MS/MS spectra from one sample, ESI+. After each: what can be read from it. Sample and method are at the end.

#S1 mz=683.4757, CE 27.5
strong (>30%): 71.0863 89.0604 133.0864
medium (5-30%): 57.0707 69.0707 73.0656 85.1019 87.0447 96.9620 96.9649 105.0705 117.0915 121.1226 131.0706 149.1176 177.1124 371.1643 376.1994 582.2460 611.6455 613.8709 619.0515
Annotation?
Small ions: 149.1176 C7H17O3+, 133.0864 C6H13O3+, 131.0706 C6H11O3+, 117.0915 C6H13O2+, 105.0705 C8H9+, 89.0604 C4H9O2+, 87.0447 C4H7O2+, 85.1019 C6H13+, 73.0656 C4H9O+, 71.0863 C5H11+. Commonly read as 133.0864 (polyethylene glycol unit), 89.0604 (polyethylene glycol unit), though other structures fit. Ranked ion formulas (unconfirmed): C38H67O10+ (67% of fragment height). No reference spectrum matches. Retention 127 s.

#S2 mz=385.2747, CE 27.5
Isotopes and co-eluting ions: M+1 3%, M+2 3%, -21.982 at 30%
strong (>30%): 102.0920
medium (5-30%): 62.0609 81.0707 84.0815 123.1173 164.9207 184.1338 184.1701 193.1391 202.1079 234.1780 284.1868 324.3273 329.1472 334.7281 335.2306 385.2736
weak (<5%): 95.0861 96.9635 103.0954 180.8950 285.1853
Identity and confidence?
Best ion formula, uncertain: C25H37O3+. The call may need more than this one scan. Some main peaks are unassigned, so the spectrum may be mixed. Retention 145 s.

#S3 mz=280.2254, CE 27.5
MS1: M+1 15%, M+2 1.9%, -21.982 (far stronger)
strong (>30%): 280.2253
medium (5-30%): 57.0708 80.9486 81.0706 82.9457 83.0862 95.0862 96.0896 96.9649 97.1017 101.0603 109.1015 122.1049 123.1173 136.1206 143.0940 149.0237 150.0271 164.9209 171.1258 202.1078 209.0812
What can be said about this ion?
The ion is C15H31NNaO2+. Another ion of the same compound would help confirm this. Retention 145 s.

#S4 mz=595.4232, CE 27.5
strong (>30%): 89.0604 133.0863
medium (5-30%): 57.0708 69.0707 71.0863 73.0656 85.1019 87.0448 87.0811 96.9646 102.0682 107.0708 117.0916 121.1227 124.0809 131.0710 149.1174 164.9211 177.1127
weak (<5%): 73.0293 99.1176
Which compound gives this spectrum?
Small ions: 149.1174 C7H17O3+, 133.0863 C6H13O3+, 131.0710 C6H11O3+, 117.0916 C6H13O2+, 107.0708 C4H11O3+, 89.0604 C4H9O2+, 87.0811 C5H11O+, 87.0448 C4H7O2+, 85.1019 C6H13+, 73.0656 C4H9O+, 69.0707 C5H9+. Commonly read as 133.0863 (polyethylene glycol unit), 89.0604 (polyethylene glycol unit), though other structures fit. Ranked ion formulas (unconfirmed): C34H59O8+ (72% of fragment height). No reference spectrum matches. Retention 134 s.

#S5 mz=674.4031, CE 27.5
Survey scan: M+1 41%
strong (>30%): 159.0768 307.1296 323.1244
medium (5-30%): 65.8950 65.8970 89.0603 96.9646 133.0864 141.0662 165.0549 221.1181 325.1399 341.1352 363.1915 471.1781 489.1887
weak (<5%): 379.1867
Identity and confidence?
Small ions: 159.0768 C6H11N2O3+, 141.0662 C6H9N2O2+, 133.0864 C6H13O3+, 89.0603 C4H9O2+. Ranked ion formulas (unconfirmed): C36H56N3O9+ (83% of fragment height). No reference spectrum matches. Retention 133 s.

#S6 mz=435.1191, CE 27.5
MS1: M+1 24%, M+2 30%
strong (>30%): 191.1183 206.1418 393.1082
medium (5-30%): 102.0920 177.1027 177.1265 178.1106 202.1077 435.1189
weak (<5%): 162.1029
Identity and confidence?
Likely CCN(CC)c1ccc(N=Nc2c(Cl)cc([N+](=O)[O-])cc2[N+](=O)[O-])c(NC(C)=O)c1 (C18H19ClN6O5, [M+H]+). Class: Benzene and substituted derivatives. Retention 121 s.
Ranked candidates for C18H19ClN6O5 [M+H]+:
  CCN(CC)c1ccc(N=Nc2c(Cl)cc([N+](=O)[O-])cc2[N+](=O)[O-])c(NC(C)=O)c1: 75%
  other: 25%
Annotated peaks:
  102.0920 = C5H12NO+
  162.1029 = C9H12N3+
  177.1027 = C10H13N2O+
  191.1183 = C11H15N2O+
  202.1077 = C9H16NO4+
  206.1418 = C12H18N2O+•
  393.1082 = C16H18ClN6O4+ (C2H2O lost)
  435.1189 = precursor

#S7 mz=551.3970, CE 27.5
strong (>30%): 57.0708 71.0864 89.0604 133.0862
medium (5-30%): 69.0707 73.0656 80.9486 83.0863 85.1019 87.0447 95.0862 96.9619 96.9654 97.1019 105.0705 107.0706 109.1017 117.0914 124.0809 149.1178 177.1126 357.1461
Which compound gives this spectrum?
Small ions: 149.1178 C7H17O3+, 133.0862 C6H13O3+, 117.0914 C6H13O2+, 109.1017 C8H13+, 107.0706 C4H11O3+, 105.0705 C8H9+, 97.1019 C7H13+, 95.0862 C7H11+, 89.0604 C4H9O2+, 87.0447 C4H7O2+, 85.1019 C6H13+, 83.0863 C6H11+, 73.0656 C4H9O+. Commonly read as 133.0862 (polyethylene glycol unit), 89.0604 (polyethylene glycol unit), though other structures fit. No confident formula. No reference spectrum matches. Retention 139 s.

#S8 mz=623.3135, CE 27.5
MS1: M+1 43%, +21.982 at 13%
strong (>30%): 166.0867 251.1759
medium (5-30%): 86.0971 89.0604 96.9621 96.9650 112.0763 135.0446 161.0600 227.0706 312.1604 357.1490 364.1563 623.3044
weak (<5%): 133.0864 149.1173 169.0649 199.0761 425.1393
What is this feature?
Likely O=C(C1C(C=CC=Cc2ccc3c(c2)OCO3)C(C=CC=Cc2ccc3c(c2)OCO3)C1C(=O)N1CCCCC1)N1CCCCC1 (C38H42N2O6, [M+H]+). Class: Benzodioxoles. Retention 124 s.
Ranked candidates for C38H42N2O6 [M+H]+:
  O=C(C1C(C=CC=Cc2ccc3c(c2)OCO3)C(C=CC=Cc2ccc3c(c2)OCO3)C1C(=O)N1CCCCC1)N1CCCCC1: 72%
  other: 28%
Annotated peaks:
  86.0971 = C5H12N+
  112.0763 = C6H10NO+
  135.0446 = C8H7O2+
  149.1173 = C7H17O3+
  161.0600 = C10H9O2+
  166.0867 = C9H12NO2+
  169.0649 = C12H9O+
  199.0761 = C13H11O2+
  227.0706 = C14H11O3+
  251.1759 = C14H23N2O2+
  312.1604 = C19H22NO3+
  357.1490 = C24H21O3+
  364.1563 = C22H22NO4+
  425.1393 = C27H21O5+ (C11H22N2O lost)

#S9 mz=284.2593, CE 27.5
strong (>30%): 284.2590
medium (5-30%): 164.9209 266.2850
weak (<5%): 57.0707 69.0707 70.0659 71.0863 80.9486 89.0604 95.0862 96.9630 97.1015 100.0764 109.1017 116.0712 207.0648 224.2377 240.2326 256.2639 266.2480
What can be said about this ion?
Best ion formula, uncertain: C17H34NO2+. The spectrum may be mixed. Retention 129 s.

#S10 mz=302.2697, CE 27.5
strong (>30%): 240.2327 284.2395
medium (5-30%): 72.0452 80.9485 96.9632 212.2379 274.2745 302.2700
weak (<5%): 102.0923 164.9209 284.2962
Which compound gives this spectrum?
Ion C17H36NO3+, likely [M+H]+ of C17H35NO3; structure open. The spectrum may be mixed. Retention 143 s.
Annotated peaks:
  72.0452 = C3H6NO+
  102.0923 = C5H12NO+
  212.2379 = C14H30N+ (C3H6O3 lost)
  240.2327 = C15H30NO+ (C2H6O2 lost)
  274.2745 = C16H36NO2+ (CO lost)
  302.2700 = precursor

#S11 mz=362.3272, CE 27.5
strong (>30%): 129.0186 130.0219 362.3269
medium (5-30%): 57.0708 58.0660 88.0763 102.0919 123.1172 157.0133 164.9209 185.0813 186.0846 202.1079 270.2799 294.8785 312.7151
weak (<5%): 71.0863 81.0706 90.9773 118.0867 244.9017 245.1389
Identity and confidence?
Best ion formula, uncertain: C20H44NO4+. The spectrum may be mixed. Retention 109 s.

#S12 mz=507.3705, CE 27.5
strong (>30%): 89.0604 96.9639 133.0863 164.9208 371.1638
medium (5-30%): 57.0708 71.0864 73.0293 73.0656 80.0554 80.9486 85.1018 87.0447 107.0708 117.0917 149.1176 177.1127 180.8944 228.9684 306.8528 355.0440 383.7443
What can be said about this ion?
Small ions: 149.1176 C7H17O3+, 133.0863 C6H13O3+, 117.0917 C6H13O2+, 107.0708 C4H11O3+, 89.0604 C4H9O2+, 87.0447 C4H7O2+, 85.1018 C6H13+, 73.0656 C4H9O+. Commonly read as 133.0863 (polyethylene glycol unit), 89.0604 (polyethylene glycol unit), though other structures fit. No confident formula. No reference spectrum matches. Retention 145 s.

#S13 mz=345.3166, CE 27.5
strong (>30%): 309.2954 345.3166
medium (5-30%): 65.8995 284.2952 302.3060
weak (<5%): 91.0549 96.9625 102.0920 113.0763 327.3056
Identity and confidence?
Neutral losses: 2 H2O to 309.2954. Small ions: 91.0549 C7H7+. No confident formula. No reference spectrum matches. Retention 102 s.

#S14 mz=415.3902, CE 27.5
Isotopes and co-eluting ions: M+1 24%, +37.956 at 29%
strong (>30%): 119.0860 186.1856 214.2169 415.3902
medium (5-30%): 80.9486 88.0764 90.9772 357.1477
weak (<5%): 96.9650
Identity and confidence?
Best ion formula, uncertain: C24H51N2O3+. Retention 116 s.
Annotated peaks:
  88.0764 = C4H10NO+
  119.0860 = C9H11+
  186.1856 = C11H24NO+
  214.2169 = C13H28NO+
  415.3902 = precursor

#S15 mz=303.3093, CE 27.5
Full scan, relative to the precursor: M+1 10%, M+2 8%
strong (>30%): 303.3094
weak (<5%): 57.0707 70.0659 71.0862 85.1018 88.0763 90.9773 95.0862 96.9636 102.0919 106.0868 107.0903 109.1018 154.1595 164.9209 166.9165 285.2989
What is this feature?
The ion is C18H40NO2+. What was isolated is the M+1 isotope of that ion. Retention 118 s.

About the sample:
Organism: Homo sapiens
Acquired on: Thermo Q Exactive Orbitrap
Sample metadata: material: adipose tissue; extract: acetonitrile phase (polar lipids); clinical group: healthy; chromatography: Reversed phase; Thermo Accucore C18 (150 x 2.1mm,2.6um); sample source: Gluteal WAT; extraction phase: ACN
Dataset: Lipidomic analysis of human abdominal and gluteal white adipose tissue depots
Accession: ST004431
